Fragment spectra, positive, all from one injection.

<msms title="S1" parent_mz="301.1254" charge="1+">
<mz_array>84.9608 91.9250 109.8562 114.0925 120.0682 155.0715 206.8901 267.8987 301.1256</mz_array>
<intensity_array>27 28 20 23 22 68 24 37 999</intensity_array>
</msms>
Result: Ion formula probably C12H22NaO7+. A better scan would help confirm this. Retention time: 0.2 min.

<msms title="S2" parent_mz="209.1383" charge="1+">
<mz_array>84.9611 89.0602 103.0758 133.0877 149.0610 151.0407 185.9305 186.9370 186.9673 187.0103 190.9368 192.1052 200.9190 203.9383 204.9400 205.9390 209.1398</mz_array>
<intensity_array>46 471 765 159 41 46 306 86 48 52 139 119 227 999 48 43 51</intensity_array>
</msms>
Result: Fragment formulas: 103.0758 C5H11O2+, 89.0602 C4H9O2+. The ion is C9H21O5+. Some main peaks are unassigned, so the spectrum may be mixed. Retention time: 0.3 min.

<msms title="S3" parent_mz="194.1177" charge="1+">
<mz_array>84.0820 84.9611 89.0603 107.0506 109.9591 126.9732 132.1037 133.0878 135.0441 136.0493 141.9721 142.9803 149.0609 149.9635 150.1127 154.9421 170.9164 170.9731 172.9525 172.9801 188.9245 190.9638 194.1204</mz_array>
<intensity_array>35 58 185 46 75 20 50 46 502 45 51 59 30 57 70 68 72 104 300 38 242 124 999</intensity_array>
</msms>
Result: Mass differences fit C3H9N to 135.0441. Low-mass fragments fit 132.1037 C6H14NO2+, 89.0603 C4H9O2+, 84.0820 C5H10N+. Often a marker: 89.0603 (polyethylene glycol unit); isomers are possible. Retention time: 0.3 min.

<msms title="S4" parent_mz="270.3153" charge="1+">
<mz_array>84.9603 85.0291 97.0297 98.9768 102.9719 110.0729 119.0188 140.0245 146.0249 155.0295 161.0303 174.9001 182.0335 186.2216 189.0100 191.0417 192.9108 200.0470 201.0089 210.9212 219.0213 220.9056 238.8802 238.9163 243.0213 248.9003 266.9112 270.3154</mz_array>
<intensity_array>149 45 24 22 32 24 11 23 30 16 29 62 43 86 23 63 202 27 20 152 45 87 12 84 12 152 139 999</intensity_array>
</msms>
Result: Ion formula probably C18H40N+. A better scan would help confirm this. Retention time: 0.3 min.

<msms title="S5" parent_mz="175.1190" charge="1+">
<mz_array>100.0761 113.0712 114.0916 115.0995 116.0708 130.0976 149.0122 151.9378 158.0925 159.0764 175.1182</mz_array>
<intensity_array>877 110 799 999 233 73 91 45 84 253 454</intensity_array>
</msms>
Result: The ion is C6H15N4O2+. Retention time: 0.3 min.

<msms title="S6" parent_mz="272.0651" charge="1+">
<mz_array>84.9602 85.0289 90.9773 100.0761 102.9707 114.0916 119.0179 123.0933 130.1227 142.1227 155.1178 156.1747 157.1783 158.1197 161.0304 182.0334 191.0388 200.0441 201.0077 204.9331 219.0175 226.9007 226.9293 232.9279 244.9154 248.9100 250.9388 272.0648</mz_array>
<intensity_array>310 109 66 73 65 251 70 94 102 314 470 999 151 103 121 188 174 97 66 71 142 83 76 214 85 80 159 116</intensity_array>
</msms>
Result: Ion formula probably C11H11N3NaO4+. This ion alone may not settle the call. Some main peaks are unassigned, so the spectrum may be mixed. Retention time: 0.3 min.

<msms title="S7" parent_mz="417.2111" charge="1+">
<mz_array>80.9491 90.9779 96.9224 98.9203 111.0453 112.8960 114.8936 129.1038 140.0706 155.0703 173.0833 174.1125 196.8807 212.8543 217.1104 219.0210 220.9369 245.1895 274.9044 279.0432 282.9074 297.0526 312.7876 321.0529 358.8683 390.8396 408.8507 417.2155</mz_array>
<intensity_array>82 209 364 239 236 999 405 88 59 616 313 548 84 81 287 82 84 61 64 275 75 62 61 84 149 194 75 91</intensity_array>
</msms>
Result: Ion formula probably C20H33O9+. A better scan would help confirm this. Some main peaks are unassigned, so the spectrum may be mixed. Retention time: 0.3 min.

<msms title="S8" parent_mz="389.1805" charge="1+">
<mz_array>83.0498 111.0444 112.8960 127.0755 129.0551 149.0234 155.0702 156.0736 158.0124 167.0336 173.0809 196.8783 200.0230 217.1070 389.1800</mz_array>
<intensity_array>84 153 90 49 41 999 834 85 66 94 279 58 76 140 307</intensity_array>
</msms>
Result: [M+H]+ of C18H28O9; best candidate, uncertain: 1,4,7,14,17-pentaoxacyclotricosane-8,13,18,23-tetrone, O=C1CCCCC(=O)OCCOC(=O)CCCCC(=O)OCCOCCO1. Retention time: 0.3 min.
Possible structures for C18H28O9 [M+H]+ (probability): 1,4,7,14,17-pentaoxacyclotricosane-8,13,18,23-tetrone, O=C1CCCCC(=O)OCCOC(=O)CCCCC(=O)OCCOCCO1 0.63; not listed 0.37

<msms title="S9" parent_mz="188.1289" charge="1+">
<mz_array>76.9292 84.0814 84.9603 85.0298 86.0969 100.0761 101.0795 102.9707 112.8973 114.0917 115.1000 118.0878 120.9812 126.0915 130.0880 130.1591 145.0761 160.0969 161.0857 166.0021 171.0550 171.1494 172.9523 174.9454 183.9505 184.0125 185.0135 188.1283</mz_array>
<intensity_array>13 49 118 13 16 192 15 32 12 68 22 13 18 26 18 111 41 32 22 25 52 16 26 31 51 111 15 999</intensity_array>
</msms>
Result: Mass differences fit C2H4 to 160.0969. Ion formula probably C9H18NO3+. Retention time: 0.3 min.

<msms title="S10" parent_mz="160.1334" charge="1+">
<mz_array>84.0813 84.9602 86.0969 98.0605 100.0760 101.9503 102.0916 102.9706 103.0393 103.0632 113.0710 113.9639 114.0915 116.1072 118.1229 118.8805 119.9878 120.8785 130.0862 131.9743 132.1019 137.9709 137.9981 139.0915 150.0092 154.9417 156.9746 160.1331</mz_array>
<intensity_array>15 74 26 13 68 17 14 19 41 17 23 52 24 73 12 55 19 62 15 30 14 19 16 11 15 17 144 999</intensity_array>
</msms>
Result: Mass differences fit C2H6O to 114.0915. The ion is C8H18NO2+. Retention time: 0.3 min.

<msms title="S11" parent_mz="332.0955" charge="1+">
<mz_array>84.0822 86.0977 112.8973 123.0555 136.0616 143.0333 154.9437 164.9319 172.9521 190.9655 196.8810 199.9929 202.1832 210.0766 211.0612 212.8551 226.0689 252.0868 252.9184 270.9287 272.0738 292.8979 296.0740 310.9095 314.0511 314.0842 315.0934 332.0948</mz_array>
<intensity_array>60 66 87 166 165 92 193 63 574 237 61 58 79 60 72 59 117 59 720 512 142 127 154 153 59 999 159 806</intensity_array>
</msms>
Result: Mass differences fit H2O to 314.0842, 2 H2O to 296.0740, C2H4O2 to 272.0738. Likely formula C11H19NO9 ([M+Na]+, ion C11H19NNaO9+). Retention time: 0.3 min.

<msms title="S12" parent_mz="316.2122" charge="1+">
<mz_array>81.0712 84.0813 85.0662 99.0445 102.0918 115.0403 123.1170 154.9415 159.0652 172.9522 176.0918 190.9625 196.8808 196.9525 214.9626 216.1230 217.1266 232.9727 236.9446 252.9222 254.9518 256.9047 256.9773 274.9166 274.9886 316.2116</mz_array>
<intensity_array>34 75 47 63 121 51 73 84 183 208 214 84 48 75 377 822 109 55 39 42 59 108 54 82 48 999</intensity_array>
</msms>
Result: Assigned ions: 216.1230 C10H18NO4+, 176.0918 C7H14NO4+, 159.0652 C7H11O4+. Ion formula probably C16H30NO5+. Retention time: 0.4 min.
Possible structures for C16H29NO5 [M+H]+ (probability): C=C(CC(=O)OC)OOCCN1C(C)(C)CC(O)CC1(C)C 0.20; COC(=O)CCC(=O)OCCN1C(C)(C)CC(O)CC1(C)C 0.19; COC(=O)CCC(=O)OCCN1C(C)(C)CCC(O)C1(C)C 0.04; not listed 0.57

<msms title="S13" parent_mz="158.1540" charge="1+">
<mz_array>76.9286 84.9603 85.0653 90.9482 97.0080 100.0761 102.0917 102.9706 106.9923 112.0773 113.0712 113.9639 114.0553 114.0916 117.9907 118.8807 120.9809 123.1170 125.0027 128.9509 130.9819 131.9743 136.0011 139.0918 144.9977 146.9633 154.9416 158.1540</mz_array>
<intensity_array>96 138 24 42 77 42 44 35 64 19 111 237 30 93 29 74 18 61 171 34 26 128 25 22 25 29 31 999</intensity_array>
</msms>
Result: Mass differences fit H2O + NH3 to 123.1170, C4H8 to 102.0917. Ion formula probably C9H20NO+. A better scan would help confirm this. Retention time: 0.4 min.

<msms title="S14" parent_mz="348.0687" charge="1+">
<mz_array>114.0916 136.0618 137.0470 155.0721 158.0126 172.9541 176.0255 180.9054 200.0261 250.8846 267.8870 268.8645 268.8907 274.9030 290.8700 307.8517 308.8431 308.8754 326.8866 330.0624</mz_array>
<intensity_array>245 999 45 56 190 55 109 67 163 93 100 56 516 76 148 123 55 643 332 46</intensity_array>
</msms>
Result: Ion formula probably C10H15N5O7P+. A better scan would help confirm this. Retention time: 0.4 min.

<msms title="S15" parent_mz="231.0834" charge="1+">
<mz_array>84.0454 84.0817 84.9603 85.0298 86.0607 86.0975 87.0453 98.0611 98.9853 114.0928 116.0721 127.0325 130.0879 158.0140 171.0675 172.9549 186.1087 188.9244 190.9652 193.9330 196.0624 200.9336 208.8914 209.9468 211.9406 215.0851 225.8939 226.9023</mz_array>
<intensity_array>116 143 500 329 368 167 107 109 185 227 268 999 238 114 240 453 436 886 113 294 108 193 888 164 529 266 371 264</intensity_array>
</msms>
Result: Ion formula probably C9H12N4NaO2+. This spectrum alone may not be enough to confirm it. Retention time: 0.4 min.

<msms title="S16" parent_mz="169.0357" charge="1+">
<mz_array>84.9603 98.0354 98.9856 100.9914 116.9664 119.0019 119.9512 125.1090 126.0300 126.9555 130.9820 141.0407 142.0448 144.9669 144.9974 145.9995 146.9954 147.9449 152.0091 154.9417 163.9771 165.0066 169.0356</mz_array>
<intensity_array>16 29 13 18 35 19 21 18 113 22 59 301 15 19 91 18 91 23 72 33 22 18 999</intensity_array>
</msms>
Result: Mass differences fit NH3 to 152.0091, CO to 141.0407, HNCO to 126.0300. Tentatively Uric acid, O=c1[nH]c(=O)c2[nH]c(O)nc2[nH]1 or a related isomer (C5H4N4O3, [M+H]+). Retention time: 0.4 min.
Possible structures for C5H4N4O3 [M+H]+ (probability): Uric acid, O=c1[nH]c(=O)c2[nH]c(O)nc2[nH]1 0.47; 2,4-dihydro-1H-pyrazolo[4,3-d]pyrimidine-3,5,7-trione, O=c1[nH]c(=O)c2[nH][nH]c(=O)c2[nH]1 0.03; not listed 0.50

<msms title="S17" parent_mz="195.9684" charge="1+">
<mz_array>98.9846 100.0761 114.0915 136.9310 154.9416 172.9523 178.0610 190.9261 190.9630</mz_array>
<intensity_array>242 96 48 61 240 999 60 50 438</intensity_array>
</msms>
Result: Reads as inorganic or metal-containing ion. Retention time: 0.4 min.

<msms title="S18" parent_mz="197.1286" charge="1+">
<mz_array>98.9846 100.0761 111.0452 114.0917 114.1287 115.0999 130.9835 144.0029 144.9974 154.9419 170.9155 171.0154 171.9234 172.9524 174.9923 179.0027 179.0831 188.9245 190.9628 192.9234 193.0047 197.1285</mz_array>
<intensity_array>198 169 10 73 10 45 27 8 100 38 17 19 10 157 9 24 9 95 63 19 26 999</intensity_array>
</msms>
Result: Ion formula probably C10H17N2O2+. Retention time: 0.4 min.

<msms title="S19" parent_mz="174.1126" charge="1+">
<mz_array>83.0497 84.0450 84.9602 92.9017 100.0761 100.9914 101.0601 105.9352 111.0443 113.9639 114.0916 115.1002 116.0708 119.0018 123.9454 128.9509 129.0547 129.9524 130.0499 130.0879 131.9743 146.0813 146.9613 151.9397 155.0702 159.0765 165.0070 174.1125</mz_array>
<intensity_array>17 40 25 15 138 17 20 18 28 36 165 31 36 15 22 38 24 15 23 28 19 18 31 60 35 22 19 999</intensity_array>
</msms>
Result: Mass differences fit C2H4 to 146.0813, C2H7N to 129.0547, C2H4O2 to 114.0916, C3H9NO2 to 83.0497. Main product ions: 114.0916 C6H12NO+, 100.0761 C5H10NO+, 84.0450 C4H6NO+. Likely formula C8H15NO3 ([M+H]+, ion C8H16NO3+). Retention time: 0.4 min.

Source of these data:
Sample origin: Homo sapiens
MS platform: Q Exactive
Study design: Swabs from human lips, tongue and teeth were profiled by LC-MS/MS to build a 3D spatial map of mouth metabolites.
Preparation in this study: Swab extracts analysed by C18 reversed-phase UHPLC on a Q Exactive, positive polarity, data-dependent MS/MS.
Material: mouth swab
Method: C18 RP-UHPLC, Q Exactive, positive mode
Project: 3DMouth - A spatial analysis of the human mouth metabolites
